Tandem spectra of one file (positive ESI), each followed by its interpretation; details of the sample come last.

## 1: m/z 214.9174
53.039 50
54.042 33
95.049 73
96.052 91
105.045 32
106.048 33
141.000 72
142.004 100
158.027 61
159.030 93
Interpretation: No confident formula. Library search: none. The spectrum may be mixed. tR 10.4 min. Energy setting: 57.

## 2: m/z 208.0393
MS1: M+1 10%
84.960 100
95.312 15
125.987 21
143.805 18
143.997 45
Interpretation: Reads as inorganic or metal-containing ion. Confidence 0.80. tR 10.4 min. Energy setting: 57.

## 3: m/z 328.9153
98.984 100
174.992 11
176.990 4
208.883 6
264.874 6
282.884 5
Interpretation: Reads as inorganic or metal-containing ion. Confidence 0.80. The spectrum may be mixed. tR 12.0 min. Energy setting: 57.

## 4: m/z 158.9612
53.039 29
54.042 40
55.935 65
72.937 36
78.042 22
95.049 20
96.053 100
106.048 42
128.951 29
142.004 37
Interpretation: Neutral losses: CH2O to 128.951. No confident formula. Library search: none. tR 11.7 min. Energy setting: 57.

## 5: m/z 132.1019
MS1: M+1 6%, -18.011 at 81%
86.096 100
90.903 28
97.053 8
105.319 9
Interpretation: Likely formula C6H13NO2 ([M+H]+, ion C6H14NO2+). Confidence 0.78. tR 12.0 min. Energy setting: 57.
Peaks: 86.096 C5H12N+ (loss of CH2O2)
Candidates for C6H13NO2 [M+H]+, with the chance of each: Isoleucine, CCC(C)C(N)C(=O)O (0.30); Leucine, CC(C)CC(N)C(=O)O (0.04); none of these (0.66)

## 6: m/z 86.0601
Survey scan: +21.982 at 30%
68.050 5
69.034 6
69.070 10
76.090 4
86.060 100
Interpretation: Composition C4H8NO+; not identified further. tR 11.8 min. Energy setting: 57.

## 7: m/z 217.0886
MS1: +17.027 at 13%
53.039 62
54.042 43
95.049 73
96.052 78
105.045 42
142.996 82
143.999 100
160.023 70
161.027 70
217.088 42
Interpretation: Probably not a sample metabolite as such: magnesium adduct ion, MgC4H16N3O4Na+. Confidence 0.55. tR 10.4 min. Energy setting: 57.

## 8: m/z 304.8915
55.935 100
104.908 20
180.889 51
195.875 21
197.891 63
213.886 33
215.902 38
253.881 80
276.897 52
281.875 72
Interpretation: Reads as inorganic or metal-containing ion. Confidence 0.80. tR 11.6 min. Energy setting: 57.

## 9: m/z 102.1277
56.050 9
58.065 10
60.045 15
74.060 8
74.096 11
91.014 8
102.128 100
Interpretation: Composition C6H16N+; not identified further. The spectrum may be mixed. tR 10.5 min. Energy setting: 57.

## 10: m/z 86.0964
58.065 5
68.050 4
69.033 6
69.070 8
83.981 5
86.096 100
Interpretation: Likely formula C5H11N ([M+H]+, ion C5H12N+). tR 11.8 min. Energy setting: 57.

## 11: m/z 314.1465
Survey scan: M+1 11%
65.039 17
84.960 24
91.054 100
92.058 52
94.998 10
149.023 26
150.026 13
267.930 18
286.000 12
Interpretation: Likely Benzyl butyl phthalate, CCCCOC(=O)c1ccccc1C(=O)OCc1ccccc1 or a close isomer (C19H20O4, [M+H]+). The selected precursor is its M+1 isotope peak. Confidence 0.80. tR 10.4 min. Energy setting: 57.

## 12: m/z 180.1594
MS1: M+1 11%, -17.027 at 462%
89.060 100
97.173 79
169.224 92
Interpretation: Composition C8H22NO3+; not identified further. This scan alone may not settle the call. Much of the strong signal is not assigned to this ion. tR 12.0 min. Energy setting: 57.

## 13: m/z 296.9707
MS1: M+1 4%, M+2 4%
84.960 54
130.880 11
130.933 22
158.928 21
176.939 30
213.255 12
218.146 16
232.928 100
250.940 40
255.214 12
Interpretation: Reads as inorganic or metal-containing ion. Confidence 0.80. tR 10.4 min. Energy setting: 57.

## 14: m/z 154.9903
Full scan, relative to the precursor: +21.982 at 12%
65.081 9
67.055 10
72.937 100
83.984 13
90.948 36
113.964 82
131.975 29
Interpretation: Reads as inorganic or metal-containing ion. Confidence 0.80. tR 11.6 min. Energy setting: 57.

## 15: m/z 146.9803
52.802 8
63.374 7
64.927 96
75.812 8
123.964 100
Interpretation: Reads as inorganic or metal-containing ion. Confidence 0.80. tR 11.5 min. Energy setting: 57.

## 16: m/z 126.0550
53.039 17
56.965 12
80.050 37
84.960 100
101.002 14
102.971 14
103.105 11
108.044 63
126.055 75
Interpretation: Likely formula C6H7NO2 ([M+H]+, ion C6H8NO2+). The spectrum may be mixed. tR 11.5 min. Energy setting: 57.

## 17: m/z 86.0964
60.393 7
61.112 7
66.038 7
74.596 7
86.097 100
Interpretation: Composition C5H12N+; not identified further. This scan alone may not settle the call. tR 10.5 min. Energy setting: 57.

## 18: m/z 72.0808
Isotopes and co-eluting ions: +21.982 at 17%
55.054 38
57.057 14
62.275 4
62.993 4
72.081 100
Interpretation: Likely formula C4H9N ([M+H]+, ion C4H10N+). Confidence 0.78. tR 12.0 min. Energy setting: 57.
Peaks: 72.081 C4H10N+ (precursor); 55.054 C4H7+ (loss of NH3)
Candidates for C4H9N [M+H]+, with the chance of each: Pyrrolidine, C1CCNC1 (0.28); none of these (0.72)

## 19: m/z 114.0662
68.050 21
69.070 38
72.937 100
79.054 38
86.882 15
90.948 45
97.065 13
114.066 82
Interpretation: Best ion formula, uncertain: C4H8N3O+. The spectrum may be mixed. tR 12.0 min. Energy setting: 57.

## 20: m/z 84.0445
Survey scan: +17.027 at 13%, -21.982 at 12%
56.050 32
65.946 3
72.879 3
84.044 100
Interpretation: Likely formula C4H5NO ([M+H]+, ion C4H6NO+). Confidence 0.87. tR 12.0 min. Energy setting: 57.
Peaks: 84.044 C4H6NO+ (precursor); 56.050 C3H6N+ (loss of CO)

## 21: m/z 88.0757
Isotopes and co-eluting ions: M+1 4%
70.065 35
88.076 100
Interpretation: Likely formula C4H9NO ([M+H]+, ion C4H10NO+). Confidence 0.78. tR 11.7 min. Energy setting: 57.
Peaks: 88.076 C4H10NO+ (precursor); 70.065 C4H8N+ (loss of H2O)
Candidates for C4H9NO [M+H]+, with the chance of each: 2-(1-Aziridinyl)ethanol, OCCN1CC1 (0.28); (1-methylaziridin-2-yl)methanol, CN1CC1CO (0.05); 2-(methylamino)prop-2-en-1-ol, C=C(CO)NC (0.04); none of these (0.63)

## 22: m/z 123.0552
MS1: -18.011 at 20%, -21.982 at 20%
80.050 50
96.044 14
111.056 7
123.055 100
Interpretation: [M+H]+ of C6H6N2O; best candidate, uncertain: Nicotinamide, NC(=O)c1cccnc1. Confidence 0.60. tR 11.5 min. Energy setting: 57.
Peaks: 123.055 C6H7N2O+ (precursor); 96.044 C5H6NO+ (loss of HCN); 80.050 C5H6N+ (loss of HNCO)
Candidates for C6H6N2O [M+H]+, with the chance of each: Nicotinamide, NC(=O)c1cccnc1 (0.60); Isonicotinamide, NC(=O)c1ccncc1 (0.19); none of these (0.21)

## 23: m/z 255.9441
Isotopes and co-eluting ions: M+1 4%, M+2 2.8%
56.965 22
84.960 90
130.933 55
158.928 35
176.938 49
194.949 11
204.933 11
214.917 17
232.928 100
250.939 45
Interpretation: Reads as inorganic or metal-containing ion. Confidence 0.80. tR 10.4 min. Energy setting: 57.

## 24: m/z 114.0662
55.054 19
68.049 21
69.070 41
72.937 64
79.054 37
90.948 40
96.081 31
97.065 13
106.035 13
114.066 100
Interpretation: Composition C4H8N3O+; not identified further. The spectrum may be mixed. tR 10.8 min. Energy setting: 57.

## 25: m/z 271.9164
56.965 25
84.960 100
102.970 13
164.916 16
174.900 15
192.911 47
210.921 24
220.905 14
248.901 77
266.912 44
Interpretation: Reads as inorganic or metal-containing ion. Confidence 0.80. tR 10.4 min. Energy setting: 57.

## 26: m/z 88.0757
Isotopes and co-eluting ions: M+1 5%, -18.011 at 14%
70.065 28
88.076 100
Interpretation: Likely formula C4H9NO ([M+H]+, ion C4H10NO+). This scan alone may not settle the call. Confidence 0.90. tR 10.5 min. Energy setting: 57.
Peaks: 88.076 C4H10NO+ (precursor); 70.065 C4H8N+ (loss of H2O)
Candidates for C4H9NO [M+H]+, with the chance of each: Isobutyramide, CC(C)C(N)=O (0.14); 2-(1-Aziridinyl)ethanol, OCCN1CC1 (0.04); pyrrolidin-3-ol, OC1CCNC1 (0.03); none of these (0.79)

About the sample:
MS platform: Thermo Q Exactive HF hybrid Orbitrap
Run type: blank
Project: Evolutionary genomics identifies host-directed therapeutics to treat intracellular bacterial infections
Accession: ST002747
